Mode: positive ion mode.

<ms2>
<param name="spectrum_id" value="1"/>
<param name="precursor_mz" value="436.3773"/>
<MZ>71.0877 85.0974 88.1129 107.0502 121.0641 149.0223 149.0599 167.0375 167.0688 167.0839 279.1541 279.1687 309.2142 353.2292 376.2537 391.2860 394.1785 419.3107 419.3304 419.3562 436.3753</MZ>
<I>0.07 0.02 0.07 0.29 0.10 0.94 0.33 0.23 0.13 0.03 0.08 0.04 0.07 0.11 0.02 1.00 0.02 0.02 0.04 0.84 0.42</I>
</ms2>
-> Tentative composition C27H50NO3+. This ion alone may not settle the call. Retention time: 8.2 min.

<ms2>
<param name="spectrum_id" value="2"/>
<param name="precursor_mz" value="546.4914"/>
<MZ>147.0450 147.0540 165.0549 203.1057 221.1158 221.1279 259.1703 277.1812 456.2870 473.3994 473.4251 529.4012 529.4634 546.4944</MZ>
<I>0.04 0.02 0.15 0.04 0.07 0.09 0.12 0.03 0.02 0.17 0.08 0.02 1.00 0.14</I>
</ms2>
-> Tentatively CCCCCCCCCCCCCCCCCCOC(=O)C=Cc1cc(C(C)(C)C)c(O)c(C(C)(C)C)c1 or a related isomer (C35H60O3, [M+NH4]+). Retention time: 8.4 min.
Peaks: 165.0549 = C9H9O3+ | 203.1057 = C13H15O2+ | 259.1703 = C17H23O2+ | 473.3994 = C31H53O3+ (loss of C4H11N) | 529.4634 = C35H61O3+ (loss of NH3) | 546.4944 = C35H64NO3+ (precursor)
Candidates for C35H60O3 [M+NH4]+, with the chance of each: CCCCCCCCCCCCCCCCCCOC(=O)C=Cc1cc(C(C)(C)C)c(O)c(C(C)(C)C)c1 0.66 | none of these 0.34

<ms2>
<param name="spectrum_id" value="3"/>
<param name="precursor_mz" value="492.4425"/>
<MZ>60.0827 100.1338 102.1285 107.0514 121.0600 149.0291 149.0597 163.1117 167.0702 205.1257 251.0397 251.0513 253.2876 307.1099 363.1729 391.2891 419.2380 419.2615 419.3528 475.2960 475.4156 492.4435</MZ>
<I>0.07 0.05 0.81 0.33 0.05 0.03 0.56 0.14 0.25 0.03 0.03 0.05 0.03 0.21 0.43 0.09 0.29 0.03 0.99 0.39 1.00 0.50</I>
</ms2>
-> Tentative composition C31H58NO3+. Retention time: 8.2 min.
Peaks: 149.0597 = C9H9O2+ | 163.1117 = C11H15O+ | 167.0702 = C9H11O3+ | 419.3528 = C27H47O3+ (loss of C4H11N) | 475.4156 = C31H55O3+ (loss of NH3) | 492.4435 = C31H58NO3+ (precursor)

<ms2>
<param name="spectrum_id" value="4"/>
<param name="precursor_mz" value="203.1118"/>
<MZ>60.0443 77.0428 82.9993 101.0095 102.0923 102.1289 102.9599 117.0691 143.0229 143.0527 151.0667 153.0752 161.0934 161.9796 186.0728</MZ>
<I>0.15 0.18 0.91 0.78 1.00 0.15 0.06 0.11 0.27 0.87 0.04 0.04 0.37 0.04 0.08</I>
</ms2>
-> Low-mass fragments fit 60.0443 C2H6NO+. Retention time: 8.3 min.

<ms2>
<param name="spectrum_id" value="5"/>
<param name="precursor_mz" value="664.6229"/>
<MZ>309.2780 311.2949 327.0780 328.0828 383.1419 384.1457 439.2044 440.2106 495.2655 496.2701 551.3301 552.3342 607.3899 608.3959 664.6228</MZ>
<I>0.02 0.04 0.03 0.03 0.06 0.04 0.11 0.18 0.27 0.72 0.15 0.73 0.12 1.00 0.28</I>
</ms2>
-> Tentative composition C42H82NO4+. Retention time: 7.7 min.

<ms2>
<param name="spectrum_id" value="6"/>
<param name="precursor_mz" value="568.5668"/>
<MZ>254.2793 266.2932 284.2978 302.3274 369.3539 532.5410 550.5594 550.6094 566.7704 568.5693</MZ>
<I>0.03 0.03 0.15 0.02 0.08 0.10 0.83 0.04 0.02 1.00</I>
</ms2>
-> Likely formula C36H73NO3 ([M+H]+, ion C36H74NO3+). This scan alone may not settle the call. Retention time: 7.6 min.
Peaks: 284.2978 = C18H38NO+ | 550.5594 = C36H72NO2+ (loss of H2O) | 568.5693 = C36H74NO3+ (precursor)

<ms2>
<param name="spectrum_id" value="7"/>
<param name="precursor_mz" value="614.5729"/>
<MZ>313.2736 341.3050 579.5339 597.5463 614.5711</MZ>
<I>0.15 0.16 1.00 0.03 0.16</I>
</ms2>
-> Tentative composition C37H76NO5+. Retention time: 8.4 min.
Peaks: 313.2736 = C19H37O3+ | 341.3050 = C21H41O3+ | 579.5339 = C37H71O4+ (loss of H2O + NH3) | 614.5711 = C37H76NO5+ (precursor)

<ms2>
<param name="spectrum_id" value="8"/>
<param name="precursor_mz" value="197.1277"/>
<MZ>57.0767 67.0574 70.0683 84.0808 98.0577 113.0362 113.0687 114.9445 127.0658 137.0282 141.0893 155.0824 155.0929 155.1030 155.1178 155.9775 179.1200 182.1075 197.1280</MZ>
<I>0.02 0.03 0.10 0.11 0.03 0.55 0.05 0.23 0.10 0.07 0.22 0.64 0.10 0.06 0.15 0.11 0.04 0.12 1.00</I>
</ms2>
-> Tentative composition C10H17N2O2+. The call may need more than this one scan. Retention time: 7.6 min.

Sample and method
Species: Homo sapiens
Run details: material: plasma
Study: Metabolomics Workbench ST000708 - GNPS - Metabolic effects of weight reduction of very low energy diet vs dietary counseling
Tags: Metabolomics Workbench, ST000708, MS analysis
MassIVE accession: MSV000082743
